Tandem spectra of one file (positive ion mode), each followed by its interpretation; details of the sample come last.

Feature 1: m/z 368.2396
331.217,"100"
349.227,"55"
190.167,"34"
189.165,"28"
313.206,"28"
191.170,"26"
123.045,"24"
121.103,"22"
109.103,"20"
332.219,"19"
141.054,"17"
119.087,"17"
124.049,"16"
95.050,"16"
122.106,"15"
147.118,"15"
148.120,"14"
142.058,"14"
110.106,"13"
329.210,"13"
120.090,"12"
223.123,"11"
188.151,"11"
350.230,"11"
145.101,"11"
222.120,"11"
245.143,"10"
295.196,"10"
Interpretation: The ion is C18H35NNaO5+. This ion alone may not settle the call. Some main peaks are unassigned, so the spectrum may be mixed. RT 4.5 min.

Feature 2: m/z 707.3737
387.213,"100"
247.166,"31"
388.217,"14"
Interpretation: Formula candidates: C39H56NaO10+ 0.20. RT 4.5 min.

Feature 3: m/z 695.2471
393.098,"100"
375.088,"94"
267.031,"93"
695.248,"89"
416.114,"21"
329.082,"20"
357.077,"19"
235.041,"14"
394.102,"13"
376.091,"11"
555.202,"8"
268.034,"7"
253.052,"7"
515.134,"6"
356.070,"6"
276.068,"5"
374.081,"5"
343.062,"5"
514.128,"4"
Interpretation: Formula candidates: C41H35N4O7+ 0.13. RT 4.5 min.

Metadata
Source: Alternaria
Acquired on: Q Exactive
Study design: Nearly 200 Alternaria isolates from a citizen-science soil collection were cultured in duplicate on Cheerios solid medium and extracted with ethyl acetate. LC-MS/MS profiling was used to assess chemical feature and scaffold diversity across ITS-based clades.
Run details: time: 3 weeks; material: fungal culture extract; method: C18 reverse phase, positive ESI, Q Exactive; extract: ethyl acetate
Title: Chemical and Genetic Fungal Diversity
